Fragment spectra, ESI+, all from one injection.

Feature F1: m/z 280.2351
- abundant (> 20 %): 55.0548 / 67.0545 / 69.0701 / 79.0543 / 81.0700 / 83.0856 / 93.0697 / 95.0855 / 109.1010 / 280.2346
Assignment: The ion is C18H31O2+. Class: Fatty Acyls. What was isolated is the M+1 isotope of that ion. RT = 341 s

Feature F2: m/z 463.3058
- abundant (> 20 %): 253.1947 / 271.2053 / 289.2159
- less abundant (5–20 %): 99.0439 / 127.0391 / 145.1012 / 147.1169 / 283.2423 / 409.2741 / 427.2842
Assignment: Ion C27H43O6+, likely [M+H]+ of C27H42O6; structure open. RT = 321 s.
Assigned peaks: 427.2842 C27H39O4+ loss of 2 H2O | 409.2741 C27H37O3+ loss of 3 H2O | 289.2159 C19H29O2+ loss of C8H14O4 | 283.2423 C21H31+ loss of C6H12O6 | 271.2053 C19H27O+ loss of C8H16O5 | 253.1947 C19H25+ | 147.1169 C11H15+ | 145.1012 C11H13+ | 127.0391 C6H7O3+ | 99.0439 C5H7O2+

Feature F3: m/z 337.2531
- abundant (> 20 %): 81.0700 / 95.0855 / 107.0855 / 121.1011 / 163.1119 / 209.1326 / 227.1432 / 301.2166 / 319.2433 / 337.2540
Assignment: Best ion formula, uncertain: C24H33O+. This scan alone may not settle the call. RT = 299 s.
Assigned peaks: 337.2540 C24H33O+ (precursor) | 227.1432 C16H19O+ loss of C8H14 | 209.1326 C16H17+ loss of C8H16O | 163.1119 C11H15O+ loss of C13H18 | 107.0855 C8H11+ | 95.0855 C7H11+ | 81.0700 C6H9+

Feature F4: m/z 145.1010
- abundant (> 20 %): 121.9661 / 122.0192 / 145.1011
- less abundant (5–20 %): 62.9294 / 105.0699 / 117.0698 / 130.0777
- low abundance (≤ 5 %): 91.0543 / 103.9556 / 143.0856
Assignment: The ion is C11H13+. This scan alone may not settle the call. RT = 327 s

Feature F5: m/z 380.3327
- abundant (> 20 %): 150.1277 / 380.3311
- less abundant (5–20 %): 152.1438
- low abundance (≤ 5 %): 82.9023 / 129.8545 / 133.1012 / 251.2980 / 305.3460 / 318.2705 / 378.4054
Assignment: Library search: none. Formula: undetermined. By mass alone: 152.1438 C10H18N+, 150.1277 C10H16N+, 133.1012 C10H13+. RT = 277 s

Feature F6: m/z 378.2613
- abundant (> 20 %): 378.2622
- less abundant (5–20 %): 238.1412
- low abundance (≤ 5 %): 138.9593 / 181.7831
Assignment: Best ion formula, uncertain: C20H37NNaO4+. RT = 293 s.
Assigned peaks: 378.2622 C20H37NNaO4+ (precursor) | 238.1412 C11H21NNaO3+ loss of C9H16O

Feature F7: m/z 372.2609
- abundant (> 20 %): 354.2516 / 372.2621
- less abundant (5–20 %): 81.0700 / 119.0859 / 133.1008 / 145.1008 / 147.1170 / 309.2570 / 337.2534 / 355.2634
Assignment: Best ion formula, uncertain: C24H35O3+. What was isolated is the M+1 isotope of that ion. RT = 325 s

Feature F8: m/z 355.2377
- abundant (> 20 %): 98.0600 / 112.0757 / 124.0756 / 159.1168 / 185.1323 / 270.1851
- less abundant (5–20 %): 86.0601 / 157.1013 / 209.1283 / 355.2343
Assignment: Best ion formula, uncertain: C22H31N2O2+. This scan alone may not settle the call. RT = 295 s.
Assigned peaks: 355.2343 C22H31N2O2+ (precursor) | 270.1851 C18H24NO+ loss of C4H7NO | 209.1283 C11H17N2O2+ loss of C11H14 | 185.1323 C14H17+ loss of C8H14N2O2 | 159.1168 C12H15+ loss of C10H16N2O2 | 157.1013 C12H13+ loss of C10H18N2O2 | 124.0756 C7H10NO+ | 112.0757 C6H10NO+ | 98.0600 C5H8NO+ | 86.0601 C4H8NO+

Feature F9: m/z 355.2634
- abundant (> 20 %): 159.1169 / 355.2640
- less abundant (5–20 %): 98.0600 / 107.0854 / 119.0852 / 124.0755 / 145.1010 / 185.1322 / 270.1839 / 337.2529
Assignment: Ion C24H35O2+, likely [M+H-2H2O]+ of C24H38O4; structure open. Class: Steroids and steroid derivatives. RT = 309 s.
Assigned peaks: 355.2640 C24H35O2+ (precursor) | 337.2529 C24H33O+ loss of H2O | 185.1322 C14H17+ loss of C10H18O2 | 159.1169 C12H15+ loss of C12H20O2 | 145.1010 C11H13+ | 119.0852 C9H11+ | 107.0854 C8H11+
Chance of each structure for C24H38O4 [M+H-2H2O]+: Apocholic acid, CC(CCC(=O)O)C1CCC2=C3CCC4CC(O)CCC4(C)C3CC(O)C21C, p=0.10 | 7alpha,12alpha-Dihydroxy-5beta-chol-3-en-24-oic Acid, CC(CCC(=O)O)C1CCC2C3C(O)CC4C=CCCC4(C)C3CC(O)C12C, p=0.07 | 7alpha-hydroxy-3-oxo-5beta-cholan-24-oate, CC(CCC(=O)O)C1CCC2C3C(O)CC4CC(=O)CCC4(C)C3CCC12C, p=0.05 | none of these, p=0.78

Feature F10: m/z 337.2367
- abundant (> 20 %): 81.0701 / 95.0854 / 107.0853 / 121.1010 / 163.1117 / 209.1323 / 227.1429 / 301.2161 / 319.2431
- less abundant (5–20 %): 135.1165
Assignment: The ion is C20H33O4+. RT = 299 s.
Assigned peaks: 301.2161 C20H29O2+ loss of 2 H2O | 163.1117 C11H15O+ loss of C9H18O3 | 135.1165 C10H15+ | 107.0853 C8H11+ | 95.0854 C7H11+ | 81.0701 C6H9+

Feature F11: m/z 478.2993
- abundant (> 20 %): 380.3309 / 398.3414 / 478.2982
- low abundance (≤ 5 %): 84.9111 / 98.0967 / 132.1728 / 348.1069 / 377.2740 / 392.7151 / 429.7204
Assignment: Best ion formula, uncertain: C27H44NO4S+. RT = 275 s.
Assigned peaks: 478.2982 C27H44NO4S+ (precursor) | 398.3414 C27H44NO+ loss of SO3 | 380.3309 C27H42N+ loss of H2O4S

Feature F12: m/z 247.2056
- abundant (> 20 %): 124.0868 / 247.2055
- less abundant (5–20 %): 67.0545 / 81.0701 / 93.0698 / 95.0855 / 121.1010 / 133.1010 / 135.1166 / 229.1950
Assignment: The ion is C17H27O+. RT = 288 s

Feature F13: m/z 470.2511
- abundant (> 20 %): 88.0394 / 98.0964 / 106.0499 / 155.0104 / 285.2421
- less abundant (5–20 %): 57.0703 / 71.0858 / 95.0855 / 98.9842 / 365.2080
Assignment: A weak lead: LPS 14:0, C20H40NO9P, [M+H]+. RT = 333 s.
Assigned peaks: 365.2080 C17H34O6P+ loss of C3H7NO3 | 285.2421 C17H33O3+ loss of C3H8NO6P | 155.0104 C3H8O5P+ | 106.0499 C3H8NO3+ | 98.9842 H4O4P+ | 98.0964 C6H12N+ | 95.0855 C7H11+ | 88.0394 C3H6NO2+ | 71.0858 C5H11+ | 57.0703 C4H9+

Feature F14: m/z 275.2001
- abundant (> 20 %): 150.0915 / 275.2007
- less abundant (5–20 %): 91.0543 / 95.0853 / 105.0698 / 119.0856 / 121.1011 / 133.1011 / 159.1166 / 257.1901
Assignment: The ion is C18H27O2+. Class: Fatty Acyls. RT = 272 s.
Assigned peaks: 275.2007 C18H27O2+ (precursor) | 257.1901 C18H25O+ loss of H2O | 159.1166 C12H15+ loss of C6H12O2 | 133.1011 C10H13+ loss of C8H14O2 | 119.0856 C9H11+ loss of C9H16O2 | 105.0698 C8H9+ loss of C10H18O2 | 95.0853 C7H11+ loss of C11H16O2 | 91.0543 C7H7+ loss of C11H20O2

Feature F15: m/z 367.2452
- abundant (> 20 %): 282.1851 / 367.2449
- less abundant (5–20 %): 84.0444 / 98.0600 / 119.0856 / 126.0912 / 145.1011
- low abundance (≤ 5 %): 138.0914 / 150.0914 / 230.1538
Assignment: Best ion formula, uncertain: C19H36NaO5+. Another ion of the same compound would help confirm this. RT = 315 s

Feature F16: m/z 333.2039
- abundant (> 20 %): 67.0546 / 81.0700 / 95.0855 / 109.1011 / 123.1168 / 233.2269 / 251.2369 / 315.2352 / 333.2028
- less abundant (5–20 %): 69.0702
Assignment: Best ion formula, uncertain: C18H30NaO4+. This scan alone may not settle the call. RT = 292 s.
Assigned peaks: 333.2028 C18H30NaO4+ (precursor) | 123.1168 C9H15+ | 109.1011 C8H13+ | 95.0855 C7H11+ | 81.0700 C6H9+ | 69.0702 C5H9+ | 67.0546 C5H7+

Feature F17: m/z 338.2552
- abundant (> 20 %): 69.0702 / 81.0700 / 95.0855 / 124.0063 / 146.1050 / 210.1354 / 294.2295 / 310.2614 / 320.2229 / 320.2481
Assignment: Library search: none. Formula: undetermined. Mass differences fit CO to 310.2614. By mass alone: 95.0855 C7H11+, 81.0700 C6H9+, 69.0702 C5H9+. RT = 328 s

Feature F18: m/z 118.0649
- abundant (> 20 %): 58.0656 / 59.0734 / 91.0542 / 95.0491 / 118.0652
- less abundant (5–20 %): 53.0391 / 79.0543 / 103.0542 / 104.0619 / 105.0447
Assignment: The ion is C8H8N+. RT = 334 s

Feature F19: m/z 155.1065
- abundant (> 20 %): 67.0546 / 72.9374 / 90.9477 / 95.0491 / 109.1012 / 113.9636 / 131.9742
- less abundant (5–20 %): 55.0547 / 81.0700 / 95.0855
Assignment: Ion C9H15O2+, likely [M+H]+ of C9H14O2; structure open. RT = 330 s

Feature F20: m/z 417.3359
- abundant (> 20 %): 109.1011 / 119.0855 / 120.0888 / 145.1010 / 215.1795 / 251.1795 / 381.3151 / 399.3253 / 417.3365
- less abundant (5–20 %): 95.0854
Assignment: Ion C27H45O3+, likely [M+H-2H2O]+ of C27H48O5; structure open. Class: Steroids and steroid derivatives. RT = 340 s.
Assigned peaks: 417.3365 C27H45O3+ (precursor) | 399.3253 C27H43O2+ loss of H2O | 381.3151 C27H41O+ loss of 2 H2O | 215.1795 C16H23+ | 145.1010 C11H13+ | 119.0855 C9H11+ | 109.1011 C8H13+ | 95.0854 C7H11+
Chance of each structure for C27H48O5 [M+H-2H2O]+: CC(CO)CC(O)CC(C)C1CCC2C3C(O)CC4CC(O)CCC4(C)C3CC(O)C12C, p=0.06 | Latimerol, CC(CCCC(CO)CO)C1CCC2C3C(O)CC4CC(O)CCC4(C)C3CC(O)C12C, p=0.05 | 5beta-Bufol, CC(CCCC(C)(O)CO)C1CCC2C3C(O)CC4CC(O)CCC4(C)C3CC(O)C12C, p=0.04 | none of these, p=0.85

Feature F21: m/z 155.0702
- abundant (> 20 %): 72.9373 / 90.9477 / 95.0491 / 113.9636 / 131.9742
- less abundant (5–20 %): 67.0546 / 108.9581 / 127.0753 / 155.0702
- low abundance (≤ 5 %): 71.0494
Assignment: The ion is C8H11O3+. Much of the strong signal is not assigned to this ion. RT = 320 s

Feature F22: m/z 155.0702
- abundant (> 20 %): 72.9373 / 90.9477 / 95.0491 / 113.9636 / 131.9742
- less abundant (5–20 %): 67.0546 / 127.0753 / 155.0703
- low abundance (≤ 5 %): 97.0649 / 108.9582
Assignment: The ion is C8H11O3+. Much of the strong signal is not assigned to this ion. RT = 278 s

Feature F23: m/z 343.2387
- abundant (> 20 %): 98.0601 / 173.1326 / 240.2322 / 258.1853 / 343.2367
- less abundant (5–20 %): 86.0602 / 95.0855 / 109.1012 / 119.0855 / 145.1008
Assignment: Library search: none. Ranked ion formulas (unconfirmed): C21H31N2O2+, score 0.37. By mass alone: 173.1326 C13H17+, 145.1008 C11H13+, 119.0855 C9H11+, 109.1012 C8H13+, 98.0601 C5H8NO+, 95.0855 C7H11+, 86.0602 C4H8NO+. RT = 295 s

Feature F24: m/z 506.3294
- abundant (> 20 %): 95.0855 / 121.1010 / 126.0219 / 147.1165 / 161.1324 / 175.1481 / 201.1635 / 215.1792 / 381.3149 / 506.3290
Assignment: Tentatively 3alpha,7alpha-dihydroxy-5beta-cholestan-26-oyl taurine, CC(CCCC(C)C1CCC2C3C(O)CC4CC(O)CCC4(C)C3CCC12C)C(=O)NCCS(=O)(=O)O or a related isomer (C29H51NO6S, [M+H-2H2O]+). Class: Steroids and steroid derivatives. RT = 312 s.
Assigned peaks: 506.3290 C29H48NO4S+ (precursor) | 381.3149 C27H41O+ loss of C2H7NO3S | 215.1792 C16H23+ | 201.1635 C15H21+ | 175.1481 C13H19+ | 161.1324 C12H17+ | 147.1165 C11H15+ | 126.0219 C2H8NO3S+ | 95.0855 C7H11+
Chance of each structure for C29H51NO6S [M+H-2H2O]+: 3alpha,7alpha-dihydroxy-5beta-cholestan-26-oyl taurine, CC(CCCC(C)C1CCC2C3C(O)CC4CC(O)CCC4(C)C3CCC12C)C(=O)NCCS(=O)(=O)O, p=0.39 | none of these, p=0.61

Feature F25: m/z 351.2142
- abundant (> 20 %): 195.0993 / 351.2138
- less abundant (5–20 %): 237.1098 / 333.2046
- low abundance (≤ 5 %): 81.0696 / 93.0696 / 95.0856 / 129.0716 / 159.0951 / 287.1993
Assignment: Best ion formula, uncertain: C18H32NaO5+. RT = 305 s.
Assigned peaks: 351.2138 C18H32NaO5+ (precursor) | 237.1098 C11H18NaO4+ loss of C7H14O | 195.0993 C9H16NaO3+ loss of C9H16O2 | 95.0856 C7H11+ | 93.0696 C7H9+ | 81.0696 C6H9+

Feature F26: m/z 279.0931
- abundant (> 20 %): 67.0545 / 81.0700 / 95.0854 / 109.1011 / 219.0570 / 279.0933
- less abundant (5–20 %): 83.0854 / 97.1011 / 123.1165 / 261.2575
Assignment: The ion is C18H16OP+. RT = 290 s

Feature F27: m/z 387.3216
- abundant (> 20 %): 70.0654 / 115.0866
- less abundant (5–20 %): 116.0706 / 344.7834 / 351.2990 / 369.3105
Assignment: Tentatively 3-hydroxyhexadecanoyl ornithine, CCCCCCCCCCCCCC(O)CC(=O)NC(CCCN)C(=O)O or a related isomer (C21H42N2O4, [M+H]+). Class: Carboxylic acids and derivatives. RT = 331 s.
Assigned peaks: 369.3105 C21H41N2O3+ loss of H2O | 116.0706 C5H10NO2+ | 115.0866 C5H11N2O+ | 70.0654 C4H8N+
Chance of each structure for C21H42N2O4 [M+H]+: 3-hydroxyhexadecanoyl ornithine, CCCCCCCCCCCCCC(O)CC(=O)NC(CCCN)C(=O)O, p=0.56 | none of these, p=0.44

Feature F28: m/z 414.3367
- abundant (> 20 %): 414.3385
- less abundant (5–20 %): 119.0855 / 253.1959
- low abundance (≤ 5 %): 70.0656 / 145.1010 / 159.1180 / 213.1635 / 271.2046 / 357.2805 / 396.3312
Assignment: Tentatively Solasodine, CC1CCC2(NC1)OC1CC3C4CC=C5CC(O)CCC5(C)C4CCC3(C)C1C2C (C27H43NO2, [M+H]+). Class: Steroids and steroid derivatives. RT = 323 s.
Assigned peaks: 414.3385 C27H44NO2+ (precursor) | 271.2046 C19H27O+ loss of C8H17NO | 253.1959 C19H25+ loss of C8H19NO2 | 213.1635 C16H21+ | 145.1010 C11H13+ | 119.0855 C9H11+ | 70.0656 C4H8N+
Chance of each structure for C27H43NO2 [M+H]+: Solasodine, CC1CCC2(NC1)OC1CC3C4CC=C5CC(O)CCC5(C)C4CCC3(C)C1C2C, p=0.59 | CC1=C(CCC(C)CN)OC2CC3C4CC=C5CC(O)CCC5(C)C4CCC3(C)C12, p=0.06 | CC1CCC2(NC1)OC1CC3C4CCC5CCC=C(O)C5(C)C4CCC3(C)C1C2C, p=0.06 | CC1CCC2(NC1)OC1CC3C4CC=C5CC(O)CCC5(C)C4CCC3C1(C)C2C, p=0.04 | CC1CCC2(NC1)OC1C(O)C3C4CC=C5CCCCC5(C)C4CCC3C1(C)C2C (in silico), p=0.03 | none of these, p=0.22

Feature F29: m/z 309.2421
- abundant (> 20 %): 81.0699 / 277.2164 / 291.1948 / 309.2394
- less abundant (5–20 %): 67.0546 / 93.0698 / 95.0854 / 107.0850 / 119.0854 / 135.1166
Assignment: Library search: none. Formula: undetermined. Mass differences fit CH4O to 277.2164. By mass alone: 135.1166 C10H15+, 119.0854 C9H11+, 107.0850 C8H11+, 95.0854 C7H11+, 93.0698 C7H9+, 81.0699 C6H9+, 67.0546 C5H7+. RT = 312 s

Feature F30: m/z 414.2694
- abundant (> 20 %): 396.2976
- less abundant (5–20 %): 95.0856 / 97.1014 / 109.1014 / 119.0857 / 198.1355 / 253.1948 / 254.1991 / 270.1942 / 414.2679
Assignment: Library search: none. Formula: undetermined. By mass alone: 119.0857 C9H11+, 109.1014 C8H13+, 97.1014 C7H13+, 95.0856 C7H11+. RT = 330 s

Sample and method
Source given for the study: environmental samples
Mass spectrometer: Q Exactive
Study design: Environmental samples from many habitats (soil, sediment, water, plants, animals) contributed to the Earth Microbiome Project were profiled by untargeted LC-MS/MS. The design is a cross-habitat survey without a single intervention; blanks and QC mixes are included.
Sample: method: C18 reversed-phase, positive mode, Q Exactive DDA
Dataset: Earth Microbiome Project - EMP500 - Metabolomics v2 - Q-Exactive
